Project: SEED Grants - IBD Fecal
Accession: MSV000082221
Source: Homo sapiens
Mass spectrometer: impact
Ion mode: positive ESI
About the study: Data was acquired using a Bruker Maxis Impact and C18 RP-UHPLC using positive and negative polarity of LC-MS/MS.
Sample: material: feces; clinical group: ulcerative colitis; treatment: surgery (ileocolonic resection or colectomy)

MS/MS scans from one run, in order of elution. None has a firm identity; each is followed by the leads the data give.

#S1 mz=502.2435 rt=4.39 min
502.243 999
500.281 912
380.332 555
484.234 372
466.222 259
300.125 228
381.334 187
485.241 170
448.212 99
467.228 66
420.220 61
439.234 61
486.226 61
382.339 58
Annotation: Mass differences fit H2O to 484.234, 2 H2O to 466.222, 3 H2O to 448.212. Formula: undetermined. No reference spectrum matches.

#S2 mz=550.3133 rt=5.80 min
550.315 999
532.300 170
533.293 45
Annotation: C31H45NNaO6+; most likely C31H45NO6 as [M+Na]+. No structure assigned. Likely class: Steroids and steroid derivatives. This scan alone may not settle the call.
Annotated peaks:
550.315 = C31H45NNaO6+ (precursor)
532.300 = C31H43NNaO5+ (H2O lost)
Candidates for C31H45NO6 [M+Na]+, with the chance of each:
CC(CCC(=O)Nc1ccc(O)c(C(=O)O)c1)C1CCC2C3CCC4CC(O)CCC4(C)C3CC(O)C12C (in silico) 0.13
CC(CCC(=O)Nc1ccc(O)c(C(=O)O)c1)C1CCC2C3C(O)CC4CC(O)CCC4(C)C3CCC12C 0.04
none of these 0.83

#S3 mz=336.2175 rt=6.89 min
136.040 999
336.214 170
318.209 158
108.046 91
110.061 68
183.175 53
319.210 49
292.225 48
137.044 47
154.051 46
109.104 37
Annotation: Tentatively 5-(dodecanoylamino)-2-hydroxybenzoic acid, CCCCCCCCCCCC(=O)Nc1ccc(O)c(C(=O)O)c1 or a related isomer (C19H29NO4, [M+H]+). Likely class: Benzene and substituted derivatives.
Annotated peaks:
336.214 = C19H30NO4+ (precursor)
318.209 = C19H28NO3+ (H2O lost)
292.225 = C18H30NO2+ (CO2 lost)
183.175 = C12H23O+
154.051 = C7H8NO3+
136.040 = C7H6NO2+
110.061 = C6H8NO+
Candidates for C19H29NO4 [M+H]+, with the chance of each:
5-(dodecanoylamino)-2-hydroxybenzoic acid, CCCCCCCCCCCC(=O)Nc1ccc(O)c(C(=O)O)c1 0.64
none of these 0.36

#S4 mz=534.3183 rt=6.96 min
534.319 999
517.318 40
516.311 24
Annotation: C31H45NNaO5+; most likely C31H45NO5 as [M+Na]+. No structure assigned. Likely class: Steroids and steroid derivatives. Another ion of the same compound would help confirm this.
Annotated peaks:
534.319 = C31H45NNaO5+ (precursor)
516.311 = C31H43NNaO4+ (H2O lost)

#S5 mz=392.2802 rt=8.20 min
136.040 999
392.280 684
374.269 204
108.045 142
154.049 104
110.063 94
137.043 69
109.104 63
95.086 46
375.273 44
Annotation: Likely 5-(hexadecanoylamino)-2-hydroxybenzoic acid, CCCCCCCCCCCCCCCC(=O)Nc1ccc(O)c(C(=O)O)c1 or a close isomer (C23H37NO4, [M+H]+). Likely class: Benzene and substituted derivatives.
Annotated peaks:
392.280 = C23H38NO4+ (precursor)
374.269 = C23H36NO3+ (H2O lost)
154.049 = C7H8NO3+
136.040 = C7H6NO2+
108.045 = C6H6NO+
95.086 = C7H11+
Candidates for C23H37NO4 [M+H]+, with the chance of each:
5-(hexadecanoylamino)-2-hydroxybenzoic acid, CCCCCCCCCCCCCCCC(=O)Nc1ccc(O)c(C(=O)O)c1 0.75
none of these 0.25
